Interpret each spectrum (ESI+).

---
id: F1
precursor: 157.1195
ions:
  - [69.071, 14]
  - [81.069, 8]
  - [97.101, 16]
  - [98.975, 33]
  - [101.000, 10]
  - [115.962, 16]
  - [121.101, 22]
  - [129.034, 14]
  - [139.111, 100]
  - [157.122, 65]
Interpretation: No confident formula. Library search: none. Eluted at 15.0 min.

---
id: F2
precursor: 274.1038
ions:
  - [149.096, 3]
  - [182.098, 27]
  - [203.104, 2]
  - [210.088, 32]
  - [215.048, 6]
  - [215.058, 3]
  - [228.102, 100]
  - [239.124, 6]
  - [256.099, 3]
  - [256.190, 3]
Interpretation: Best ion formula, uncertain: C15H16NO4+. This scan alone may not settle the call. (p = 0.75). Eluted at 15.2 min.
Assigned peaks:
- 182.098 C13H12N+ (loss of C2H4O4)
- 228.102 C14H14NO2+ (loss of CH2O2)

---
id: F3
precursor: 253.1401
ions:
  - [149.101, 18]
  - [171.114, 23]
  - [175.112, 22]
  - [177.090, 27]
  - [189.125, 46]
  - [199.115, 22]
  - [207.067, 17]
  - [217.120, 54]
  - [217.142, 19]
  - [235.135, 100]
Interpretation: Neutral losses: 2 H2O to 217.120, CH2O2 + H2O to 189.125. No confident formula. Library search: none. Eluted at 15.3 min.

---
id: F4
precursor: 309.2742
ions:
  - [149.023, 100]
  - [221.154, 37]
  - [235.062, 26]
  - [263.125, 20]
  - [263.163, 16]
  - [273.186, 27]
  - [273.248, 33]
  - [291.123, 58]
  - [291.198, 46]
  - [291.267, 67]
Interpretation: Neutral losses: H2O to 291.267. No confident formula. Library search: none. Eluted at 15.8 min.

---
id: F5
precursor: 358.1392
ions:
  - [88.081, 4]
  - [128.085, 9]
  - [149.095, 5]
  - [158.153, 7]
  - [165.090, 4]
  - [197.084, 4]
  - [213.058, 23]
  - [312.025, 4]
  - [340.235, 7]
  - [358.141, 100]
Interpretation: Tentative formulas, best first: C18H20N3O5+ 0.26. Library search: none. Eluted at 15.7 min.

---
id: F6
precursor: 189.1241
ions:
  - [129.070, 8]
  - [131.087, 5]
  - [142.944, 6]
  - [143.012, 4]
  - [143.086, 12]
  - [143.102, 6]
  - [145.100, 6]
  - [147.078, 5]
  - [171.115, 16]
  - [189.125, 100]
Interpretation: Neutral losses: H2O to 171.115, C3H6 to 147.078. No confident formula. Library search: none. Eluted at 15.8 min.

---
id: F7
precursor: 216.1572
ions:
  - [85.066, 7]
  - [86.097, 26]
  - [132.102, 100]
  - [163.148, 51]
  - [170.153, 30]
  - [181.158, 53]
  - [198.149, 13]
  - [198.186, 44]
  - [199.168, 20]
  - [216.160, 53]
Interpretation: Ion C11H22NO3+, likely [M+H]+ of C11H21NO3; structure open. Class: Carboxylic acids and derivatives. (p = 0.78). Eluted at 15.5 min.
Assigned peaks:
- 85.066 C5H9O+
- 86.097 C5H12N+
- 132.102 C6H14NO2+ (loss of C5H8O)
- 170.153 C10H20NO+ (loss of CH2O2)
- 198.149 C11H20NO2+ (loss of H2O)
- 216.160 C11H22NO3+ (precursor)

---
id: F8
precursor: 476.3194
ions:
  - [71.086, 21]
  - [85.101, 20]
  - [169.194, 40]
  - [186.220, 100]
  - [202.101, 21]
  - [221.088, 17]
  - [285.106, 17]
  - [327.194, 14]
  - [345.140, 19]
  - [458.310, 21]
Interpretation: Neutral losses: H2O to 458.310. Tentative formulas, best first: C24H46NO8+ 0.71; C28H46NO3S+ 0.21. The first would be C24H45NO8 as [M+H]+. If C24H46NO8+: fragments: 458.310 C24H44NO7+, 186.220 C12H28N+, 169.194 C12H25+, 85.101 C6H13+, 71.086 C5H11+. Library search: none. Eluted at 15.4 min.

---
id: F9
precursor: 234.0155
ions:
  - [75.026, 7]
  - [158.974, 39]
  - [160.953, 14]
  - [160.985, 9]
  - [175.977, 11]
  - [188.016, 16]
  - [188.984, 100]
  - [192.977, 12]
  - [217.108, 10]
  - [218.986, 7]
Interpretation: Likely inorganic or metal-containing ion. (p = 0.80). Eluted at 15.0 min.

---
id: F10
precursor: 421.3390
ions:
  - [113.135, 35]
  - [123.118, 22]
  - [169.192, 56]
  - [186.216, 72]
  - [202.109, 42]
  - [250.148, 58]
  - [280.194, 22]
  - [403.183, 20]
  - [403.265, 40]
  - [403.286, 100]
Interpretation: By mass alone: 123.118 C9H15+. No confident formula. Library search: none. Eluted at 15.1 min.

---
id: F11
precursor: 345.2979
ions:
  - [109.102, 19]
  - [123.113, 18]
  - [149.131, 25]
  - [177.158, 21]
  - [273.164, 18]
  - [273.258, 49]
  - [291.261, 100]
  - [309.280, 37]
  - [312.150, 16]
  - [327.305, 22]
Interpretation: Neutral losses: 2 H2O to 309.280. No confident formula. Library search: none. Eluted at 15.7 min.

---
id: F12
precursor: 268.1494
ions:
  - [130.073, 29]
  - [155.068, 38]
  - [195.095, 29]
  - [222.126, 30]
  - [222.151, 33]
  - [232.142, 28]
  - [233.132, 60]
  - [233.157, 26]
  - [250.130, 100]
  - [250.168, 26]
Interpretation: Ion formula C12H23NNaO4+; adduct and structure open. This ion alone may not settle the call. Eluted at 15.6 min.

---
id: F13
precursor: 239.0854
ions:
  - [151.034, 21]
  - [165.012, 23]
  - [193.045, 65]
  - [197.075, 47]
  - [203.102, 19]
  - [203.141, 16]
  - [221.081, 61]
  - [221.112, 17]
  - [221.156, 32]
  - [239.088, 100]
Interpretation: Neutral losses: C2H2O to 197.075, C2H6O to 193.045. No confident formula. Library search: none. Eluted at 15.3 min.

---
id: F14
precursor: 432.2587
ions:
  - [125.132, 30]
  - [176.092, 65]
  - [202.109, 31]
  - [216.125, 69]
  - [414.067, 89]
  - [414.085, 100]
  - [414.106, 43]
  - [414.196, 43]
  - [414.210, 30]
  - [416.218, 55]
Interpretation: By mass alone: 125.132 C9H17+. No confident formula. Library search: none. Eluted at 15.5 min.

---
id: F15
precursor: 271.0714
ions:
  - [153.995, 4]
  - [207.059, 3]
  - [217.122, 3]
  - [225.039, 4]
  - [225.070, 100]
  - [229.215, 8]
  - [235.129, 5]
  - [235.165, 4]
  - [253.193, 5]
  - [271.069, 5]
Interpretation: Tentative formulas, best first: C12H16O5P+ 0.27; C11H15N2O4S+ 0.21. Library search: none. Eluted at 15.2 min.

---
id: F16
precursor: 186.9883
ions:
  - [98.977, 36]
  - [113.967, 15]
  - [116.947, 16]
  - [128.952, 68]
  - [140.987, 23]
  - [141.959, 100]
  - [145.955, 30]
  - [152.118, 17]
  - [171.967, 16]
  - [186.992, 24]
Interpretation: Likely inorganic or metal-containing ion. (p = 0.80). Eluted at 15.3 min.

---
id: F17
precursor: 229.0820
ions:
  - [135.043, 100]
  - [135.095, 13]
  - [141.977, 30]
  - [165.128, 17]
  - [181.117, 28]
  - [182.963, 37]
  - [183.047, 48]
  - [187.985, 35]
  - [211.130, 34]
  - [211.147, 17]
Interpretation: Best ion formula, uncertain: C12H14NaO3+. This ion alone may not settle the call. Eluted at 15.6 min.

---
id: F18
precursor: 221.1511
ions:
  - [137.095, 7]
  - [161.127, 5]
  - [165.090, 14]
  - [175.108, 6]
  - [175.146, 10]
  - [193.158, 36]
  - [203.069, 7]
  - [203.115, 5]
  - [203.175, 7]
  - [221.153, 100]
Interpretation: Ion C14H21O2+, likely [M+H]+ of C14H20O2; structure open. This scan alone may not settle the call. (p = 0.89). Eluted at 15.0 min.
Ranked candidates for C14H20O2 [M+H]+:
- 2,6-Di-tert-butyl-1,4-benzoquinone, CC(C)(C)C1=CC(=O)C=C(C(C)(C)C)C1=O (27%)
- 3,5-Di-tert-butyl-o-benzoquinone, CC(C)(C)C1=CC(=O)C(=O)C(C(C)(C)C)=C1 (10%)
- CC(C)(C)C1=CC(=O)C(C(C)(C)C)=CC1=O (4%)
- not listed (59%)
Assigned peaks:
- 137.095 C9H13O+ (loss of C5H8O)
- 165.090 C10H13O2+ (loss of C4H8)
- 175.146 C13H19+ (loss of CH2O2)
- 193.158 C13H21O+ (loss of CO)
- 221.153 C14H21O2+ (precursor)

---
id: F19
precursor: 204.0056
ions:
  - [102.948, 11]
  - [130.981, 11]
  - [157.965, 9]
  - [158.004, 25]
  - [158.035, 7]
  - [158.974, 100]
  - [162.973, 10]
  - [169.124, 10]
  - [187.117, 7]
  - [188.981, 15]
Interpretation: Likely inorganic or metal-containing ion. (p = 0.80). Eluted at 15.2 min.

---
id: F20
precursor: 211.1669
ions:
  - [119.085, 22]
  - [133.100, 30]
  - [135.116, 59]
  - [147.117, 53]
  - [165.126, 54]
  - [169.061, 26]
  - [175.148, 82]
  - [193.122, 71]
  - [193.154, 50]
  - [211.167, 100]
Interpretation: Ion formula C13H23O2+; adduct and structure open. This scan alone may not settle the call. Eluted at 15.9 min.

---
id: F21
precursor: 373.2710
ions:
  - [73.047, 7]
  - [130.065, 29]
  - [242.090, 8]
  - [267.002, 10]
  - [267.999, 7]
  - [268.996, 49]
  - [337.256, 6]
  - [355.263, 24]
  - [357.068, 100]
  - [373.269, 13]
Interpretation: Best ion formula, uncertain: C24H37O3+. Some main peaks are unassigned, so the spectrum may be mixed. Eluted at 15.4 min.

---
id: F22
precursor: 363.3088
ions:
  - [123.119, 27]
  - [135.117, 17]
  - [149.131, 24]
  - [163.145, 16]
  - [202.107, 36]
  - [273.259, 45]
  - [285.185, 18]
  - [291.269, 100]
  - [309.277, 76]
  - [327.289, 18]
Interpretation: Neutral losses: 2 H2O to 327.289, 3 H2O to 309.277. Tentative formulas, best first: C20H43O5+ 0.27. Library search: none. Eluted at 15.7 min.

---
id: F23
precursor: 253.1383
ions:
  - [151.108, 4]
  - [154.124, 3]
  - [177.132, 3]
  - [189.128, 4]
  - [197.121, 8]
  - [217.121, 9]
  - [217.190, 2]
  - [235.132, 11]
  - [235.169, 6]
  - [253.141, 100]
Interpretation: Best ion formula, uncertain: C12H22NaO4+. This ion alone may not settle the call. Eluted at 15.8 min.

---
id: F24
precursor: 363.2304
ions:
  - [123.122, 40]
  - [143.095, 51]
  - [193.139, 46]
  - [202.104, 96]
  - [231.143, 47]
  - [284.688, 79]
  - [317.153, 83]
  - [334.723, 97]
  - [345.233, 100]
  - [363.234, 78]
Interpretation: No confident formula. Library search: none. Eluted at 15.4 min.

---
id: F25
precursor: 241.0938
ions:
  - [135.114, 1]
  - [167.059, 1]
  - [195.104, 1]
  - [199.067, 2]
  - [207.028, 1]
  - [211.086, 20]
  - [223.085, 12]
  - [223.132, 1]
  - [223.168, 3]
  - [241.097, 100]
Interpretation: Neutral losses: H2O to 223.085. Tentative formulas, best first: C7H18N2O5P+ 0.62. The first would be C7H17N2O5P as [M+H]+. If C7H18N2O5P+: fragments: 223.085 C7H16N2O4P+, 211.086 C6H16N2O4P+, 167.059 C4H12N2O3P+, 135.114 C5H15N2O2+. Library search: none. Eluted at 15.9 min.

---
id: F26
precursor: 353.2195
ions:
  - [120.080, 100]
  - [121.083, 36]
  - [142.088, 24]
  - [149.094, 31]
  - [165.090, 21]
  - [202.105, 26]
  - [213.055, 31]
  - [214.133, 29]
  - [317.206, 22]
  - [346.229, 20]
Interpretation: Best ion formula, uncertain: C22H29N2O2+. Eluted at 15.8 min.

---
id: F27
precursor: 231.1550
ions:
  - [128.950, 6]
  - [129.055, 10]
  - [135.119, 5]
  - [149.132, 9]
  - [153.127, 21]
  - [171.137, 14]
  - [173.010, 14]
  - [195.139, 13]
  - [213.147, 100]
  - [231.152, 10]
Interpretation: No confident formula. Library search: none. Eluted at 15.8 min.

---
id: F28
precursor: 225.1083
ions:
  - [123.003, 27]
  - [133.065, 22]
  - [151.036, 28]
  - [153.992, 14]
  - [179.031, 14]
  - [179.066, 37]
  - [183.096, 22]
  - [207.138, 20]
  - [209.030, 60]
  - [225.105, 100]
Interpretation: Neutral losses: C2H6O to 179.066. No confident formula. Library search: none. Eluted at 15.2 min.

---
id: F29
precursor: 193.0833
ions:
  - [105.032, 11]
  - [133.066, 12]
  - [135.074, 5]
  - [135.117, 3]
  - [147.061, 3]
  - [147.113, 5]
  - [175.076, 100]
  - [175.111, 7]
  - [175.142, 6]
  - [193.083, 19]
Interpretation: Ion C11H13O3+, likely [M+H]+ of C11H12O3; structure open. This scan alone may not settle the call. (p = 0.71). Eluted at 15.5 min.
Assigned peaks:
- 105.032 C7H5O+ (loss of C4H8O2)
- 133.066 C9H9O+ (loss of C2H4O2)
- 175.076 C11H11O2+ (loss of H2O)

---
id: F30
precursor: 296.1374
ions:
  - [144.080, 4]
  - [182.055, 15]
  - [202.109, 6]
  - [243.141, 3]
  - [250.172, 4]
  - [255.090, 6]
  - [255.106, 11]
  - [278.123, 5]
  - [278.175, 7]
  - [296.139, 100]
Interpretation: Best ion formula, uncertain: C17H18N3O2+. This scan alone may not settle the call. Eluted at 15.8 min.

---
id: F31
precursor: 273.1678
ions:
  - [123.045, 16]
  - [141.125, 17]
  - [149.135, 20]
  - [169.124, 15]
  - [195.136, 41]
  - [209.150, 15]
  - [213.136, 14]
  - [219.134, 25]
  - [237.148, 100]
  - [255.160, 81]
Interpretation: Neutral losses: 2 H2O to 237.148, CH2O2 + H2O to 209.150, C5H8O4 to 141.125. Tentative formulas, best first: C14H25O5+ 0.90. The first would be C14H24O5 as [M+H]+. If C14H25O5+: peaks explained: 255.160 C14H23O4+, 237.148 C14H21O3+, 195.136 C12H19O2+, 169.124 C10H17O2+, 123.045 C7H7O2+. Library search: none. Eluted at 15.3 min.

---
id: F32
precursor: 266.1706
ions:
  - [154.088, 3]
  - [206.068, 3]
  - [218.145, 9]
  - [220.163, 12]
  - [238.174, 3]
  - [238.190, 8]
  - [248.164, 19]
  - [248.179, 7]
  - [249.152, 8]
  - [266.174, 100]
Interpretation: Best ion formula, uncertain: C13H25NNaO3+. This ion alone may not settle the call. Eluted at 15.8 min.

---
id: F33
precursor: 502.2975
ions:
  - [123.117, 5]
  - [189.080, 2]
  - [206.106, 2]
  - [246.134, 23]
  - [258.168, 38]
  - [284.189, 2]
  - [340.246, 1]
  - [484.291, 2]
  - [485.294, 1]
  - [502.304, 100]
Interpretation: Tentative formulas, best first: C29H44NO4S+ 0.28. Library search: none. Eluted at 15.1 min.

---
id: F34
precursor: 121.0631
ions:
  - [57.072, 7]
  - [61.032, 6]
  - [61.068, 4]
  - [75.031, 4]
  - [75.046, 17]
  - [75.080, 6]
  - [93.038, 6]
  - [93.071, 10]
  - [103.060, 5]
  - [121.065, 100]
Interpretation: No confident formula. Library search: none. Eluted at 15.3 min.

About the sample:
Organism or sample type: Aspergillus sydowii
Mass spectrometer: TripleTOF 5600
Treatment: 1 M NaCl (optimal)
Material: culture supernatant
Strain: EXF-12860
Time: 4 days
Method: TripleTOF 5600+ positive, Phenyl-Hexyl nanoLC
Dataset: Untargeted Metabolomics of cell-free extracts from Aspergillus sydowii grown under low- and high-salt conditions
Keywords: untargeted metabolomics, exometabolome, aspergillus
Accession: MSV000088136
